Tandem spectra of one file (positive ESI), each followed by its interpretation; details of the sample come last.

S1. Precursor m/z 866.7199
• 571.4593: 100 (C36H61NO4+•)
• 866.7073: 71
• 569.4506: 65
• 571.4805: 63
• 597.4734: 50 (C38H63NO4+•)
• 570.4522: 35 (C36H60NO4+)
• 572.4759: 33
• 135.1172: 31
• 572.4509: 29
• 337.2753: 29 (C21H37O3+)
• 121.1080: 28
• 521.4475: 25 (C32H59NO4+•)
• 569.4714: 25
• 600.5132: 24 (C39H68O4+•)
• 849.7122: 23
• 599.4903: 23 (C38H65NO4+•)
• 595.4893: 23
• 105.0688: 22
• 261.2177: 21
• 599.5196: 20
• 737.8704: 20
• 597.4963: 19
Interpretation: Ion formula probably C55H96NO6+. Likely class: Glycerolipids. Retention time: 446 s. Collision energy 20.

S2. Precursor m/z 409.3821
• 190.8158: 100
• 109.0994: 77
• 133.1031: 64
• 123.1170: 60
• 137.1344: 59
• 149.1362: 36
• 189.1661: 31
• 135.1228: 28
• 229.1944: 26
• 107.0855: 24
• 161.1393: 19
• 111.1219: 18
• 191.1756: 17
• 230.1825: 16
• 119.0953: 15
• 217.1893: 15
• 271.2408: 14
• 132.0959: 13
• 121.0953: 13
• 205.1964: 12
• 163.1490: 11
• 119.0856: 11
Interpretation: Ion formula probably C30H49+. Much of the strong signal is not assigned to this ion. Retention time: 448 s. Collision energy 20.

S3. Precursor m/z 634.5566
• 367.3353: 100 (C27H43+)
• 368.3415: 22
• 161.1242: 17
• 187.1487: 16 (C14H19+)
• 177.1651: 14 (C13H21+)
• 137.1331: 10 (C10H17+)
• 191.1861: 10
• 229.2009: 9
• 217.1976: 9
• 205.1956: 9 (C15H25+)
• 189.1679: 8
• 175.1476: 8
• 215.1792: 7 (C16H23+)
• 203.1745: 7
• 149.1338: 6 (C11H17+)
• 178.1700: 6
• 175.1300: 6
• 189.1590: 6
• 107.0933: 5
• 135.1141: 5
• 111.1173: 5 (C8H15+)
• 243.2101: 5 (C18H27+)
Interpretation: Ion formula probably C43H72NO2+. This scan alone may not settle the call. Retention time: 454 s. Collision energy 20.

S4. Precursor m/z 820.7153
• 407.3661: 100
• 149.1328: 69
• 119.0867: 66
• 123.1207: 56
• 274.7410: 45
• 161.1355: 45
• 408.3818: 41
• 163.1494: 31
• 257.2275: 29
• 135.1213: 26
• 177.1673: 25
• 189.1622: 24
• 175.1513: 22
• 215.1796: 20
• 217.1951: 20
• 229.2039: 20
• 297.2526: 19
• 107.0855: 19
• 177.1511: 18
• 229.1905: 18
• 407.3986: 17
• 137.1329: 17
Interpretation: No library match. Formula: undetermined. By mass alone: 163.1494 C12H19+, 149.1328 C11H17+, 137.1329 C10H17+, 119.0867 C9H11+, 107.0855 C8H11+. Retention time: 460 s. Collision energy 20.

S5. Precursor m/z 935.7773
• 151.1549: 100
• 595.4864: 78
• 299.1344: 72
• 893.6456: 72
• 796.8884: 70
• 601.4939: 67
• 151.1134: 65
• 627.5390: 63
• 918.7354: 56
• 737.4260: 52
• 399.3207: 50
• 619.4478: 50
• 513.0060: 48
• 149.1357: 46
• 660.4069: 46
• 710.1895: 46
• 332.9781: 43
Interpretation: Composition C59H103N2O6+; not identified further. This ion alone may not settle the call. Retention time: 470 s. Collision energy 20.

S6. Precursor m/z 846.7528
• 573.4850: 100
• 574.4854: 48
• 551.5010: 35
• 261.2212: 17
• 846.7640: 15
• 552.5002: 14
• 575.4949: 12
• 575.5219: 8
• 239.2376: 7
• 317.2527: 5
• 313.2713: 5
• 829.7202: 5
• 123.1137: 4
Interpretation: Composition C53H100NO6+; not identified further. Retention time: 497 s. Collision energy 20.

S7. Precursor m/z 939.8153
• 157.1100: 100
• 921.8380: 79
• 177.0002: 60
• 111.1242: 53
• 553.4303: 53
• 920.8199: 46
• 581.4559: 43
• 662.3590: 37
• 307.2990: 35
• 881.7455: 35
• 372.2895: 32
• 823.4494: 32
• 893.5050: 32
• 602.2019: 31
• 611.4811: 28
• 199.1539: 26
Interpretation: Ion formula probably C59H107N2O6+. This ion alone may not settle the call. Much of the strong signal is not assigned to this ion. Retention time: 505 s. Collision energy 20.

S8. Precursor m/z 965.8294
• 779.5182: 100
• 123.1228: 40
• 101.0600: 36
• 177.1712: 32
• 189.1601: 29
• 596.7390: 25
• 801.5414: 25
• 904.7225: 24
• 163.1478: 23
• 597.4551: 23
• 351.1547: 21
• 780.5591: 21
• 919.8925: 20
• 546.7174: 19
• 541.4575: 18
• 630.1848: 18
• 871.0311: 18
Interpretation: Composition C61H109N2O6+; not identified further. This ion alone may not settle the call. Much of the strong signal is not assigned to this ion. Retention time: 511 s. Collision energy 20.

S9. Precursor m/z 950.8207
• 655.5671: 100 (C43H75O4+)
• 656.5698: 53
• 950.8327: 46
• 595.4845: 33 (C35H65NO6+•)
• 595.4600: 31 (C38H61NO4+•)
• 629.5339: 24
• 934.7992: 22 (C61H106O6+•)
• 933.8116: 21 (C61H107NO5+•)
• 261.2215: 19 (C18H29O+)
• 653.5402: 16 (C42H71NO4+•)
• 596.4738: 15 (C38H62NO4+)
• 121.0995: 14
• 243.2015: 14
• 656.5073: 13 (C41H68O6+•)
• 623.5048: 13 (C41H67O4+)
• 627.5438: 10
• 654.5635: 10 (C43H74O4+•)
• 216.0757: 9
• 933.7715: 8
• 657.5732: 7
• 627.5131: 7
• 149.1334: 7 (C11H17+)
Interpretation: Ion formula probably C61H108NO6+. Likely class: Glycerolipids. Retention time: 517 s. Collision energy 20.

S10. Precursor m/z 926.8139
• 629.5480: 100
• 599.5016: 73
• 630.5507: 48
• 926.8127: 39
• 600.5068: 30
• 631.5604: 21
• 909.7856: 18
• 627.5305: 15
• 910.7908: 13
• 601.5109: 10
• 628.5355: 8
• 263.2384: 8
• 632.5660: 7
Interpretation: Composition C59H108NO6+; not identified further. Retention time: 528 s. Collision energy 20.

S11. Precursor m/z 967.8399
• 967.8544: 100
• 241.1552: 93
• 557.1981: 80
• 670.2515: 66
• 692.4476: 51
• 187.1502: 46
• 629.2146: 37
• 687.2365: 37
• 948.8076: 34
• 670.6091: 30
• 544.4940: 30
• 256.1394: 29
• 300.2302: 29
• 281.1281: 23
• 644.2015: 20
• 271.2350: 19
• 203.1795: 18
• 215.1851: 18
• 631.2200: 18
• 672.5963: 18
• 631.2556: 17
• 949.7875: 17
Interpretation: Composition C61H111N2O6+; not identified further. This ion alone may not settle the call. Much of the strong signal is not assigned to this ion. Retention time: 531 s. Collision energy 20.

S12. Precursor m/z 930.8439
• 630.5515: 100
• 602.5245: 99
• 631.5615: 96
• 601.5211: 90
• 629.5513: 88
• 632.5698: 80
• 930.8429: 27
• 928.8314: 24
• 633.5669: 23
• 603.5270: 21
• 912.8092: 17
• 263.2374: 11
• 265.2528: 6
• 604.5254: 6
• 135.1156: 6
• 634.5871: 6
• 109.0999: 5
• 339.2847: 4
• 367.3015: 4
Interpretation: Composition C59H110NO6+; not identified further. Likely class: Glycerolipids. The selected precursor is its M+2 isotope peak. Retention time: 549 s. Collision energy 20.

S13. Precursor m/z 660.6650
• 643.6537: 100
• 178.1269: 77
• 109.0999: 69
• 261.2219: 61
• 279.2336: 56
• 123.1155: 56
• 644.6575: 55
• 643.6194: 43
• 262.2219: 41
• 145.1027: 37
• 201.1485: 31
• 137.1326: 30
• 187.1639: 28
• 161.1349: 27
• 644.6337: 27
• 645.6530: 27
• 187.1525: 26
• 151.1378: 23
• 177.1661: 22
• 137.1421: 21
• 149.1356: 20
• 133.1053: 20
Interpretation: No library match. Formula: undetermined. By mass alone: 145.1027 C11H13+, 137.1326 C10H17+. Retention time: 554 s. Collision energy 20.

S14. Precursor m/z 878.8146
• 579.5302: 100
• 605.5500: 98 (C39H73O4+)
• 577.5183: 91 (C37H69O4+)
• 580.5408: 33
• 578.5425: 33
• 606.5535: 33
• 878.8188: 20 (C55H108NO6+ precursor)
• 578.5148: 19 (C36H68NO4+)
• 109.1023: 13 (C8H13+)
• 566.2913: 11
• 268.2238: 11
• 607.5505: 11
• 123.1180: 8 (C9H15+)
• 579.2329: 8
• 551.4970: 7
• 257.2180: 7
• 613.5807: 7 (C38H77O5+)
• 149.1338: 6 (C11H17+)
• 107.0849: 5 (C8H11+)
• 135.1174: 5
• 608.5511: 5
• 581.5354: 5
Interpretation: Composition C55H108NO6+; not identified further. Likely class: Glycerolipids. Retention time: 565 s. Collision energy 20.

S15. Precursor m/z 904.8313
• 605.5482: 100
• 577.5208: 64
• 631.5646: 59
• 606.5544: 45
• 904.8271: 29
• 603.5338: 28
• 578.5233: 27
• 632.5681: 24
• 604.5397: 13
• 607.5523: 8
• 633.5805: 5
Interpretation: Composition C57H110NO6+; not identified further. Retention time: 566 s. Collision energy 20.

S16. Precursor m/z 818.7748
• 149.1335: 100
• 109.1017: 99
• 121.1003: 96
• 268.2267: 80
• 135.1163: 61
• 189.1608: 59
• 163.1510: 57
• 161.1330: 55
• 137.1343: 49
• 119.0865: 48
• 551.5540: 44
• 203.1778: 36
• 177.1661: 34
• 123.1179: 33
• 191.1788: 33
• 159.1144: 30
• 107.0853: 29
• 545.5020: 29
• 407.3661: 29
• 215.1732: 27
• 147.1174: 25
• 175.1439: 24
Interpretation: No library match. Formula: undetermined. By mass alone: 161.1330 C12H17+, 149.1335 C11H17+, 147.1174 C11H15+, 123.1179 C9H15+, 119.0865 C9H11+, 109.1017 C8H13+. Retention time: 569 s. Collision energy 20.

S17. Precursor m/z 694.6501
• 397.3836: 100 (C29H49+)
• 398.3859: 27
• 161.1335: 10 (C12H17+)
• 243.2080: 9
• 147.1176: 8 (C11H15+)
• 123.1057: 6
• 316.3218: 6 (C19H42NO2+)
• 189.1630: 6
• 257.2270: 6 (C19H29+)
• 135.1187: 5
• 109.1022: 5 (C8H13+)
• 133.1012: 5 (C10H13+)
• 163.1496: 4 (C12H19+)
• 180.1702: 4
Interpretation: Tentatively SE 29:1/18:2, CCCCCC=CCC=CCCCCCCCC(=O)OC1CCC2(C)C(=CCC3C2CCC2(C)C(C(C)CCC(CC)C(C)C)CCC32)C1 or a related isomer (C47H80O2, [M+NH4]+). Likely class: Steroids and steroid derivatives. Retention time: 571 s. Collision energy 20.
Possible structures for C47H80O2 [M+NH4]+ (probability): SE 29:1/18:2, CCCCCC=CCC=CCCCCCCCC(=O)OC1CCC2(C)C(=CCC3C2CCC2(C)C(C(C)CCC(CC)C(C)C)CCC32)C1, p=51%; something else, p=49%

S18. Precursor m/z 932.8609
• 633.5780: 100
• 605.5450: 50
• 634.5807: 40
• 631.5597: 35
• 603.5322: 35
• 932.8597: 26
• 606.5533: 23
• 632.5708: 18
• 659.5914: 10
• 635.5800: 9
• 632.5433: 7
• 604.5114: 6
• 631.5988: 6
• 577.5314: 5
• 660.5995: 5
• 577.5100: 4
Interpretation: Composition C59H114NO6+; not identified further. This scan alone may not settle the call. Retention time: 596 s. Collision energy 20.

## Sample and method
Listed for the study as a whole: Arabidopsis thaliana, Oryza sativa, Solanum melongena, blank sample
MS platform: Waters XEVO-G2QTOF
Dataset: A lipidome atlas in MS-DIAL 4 (Plants study)
Repository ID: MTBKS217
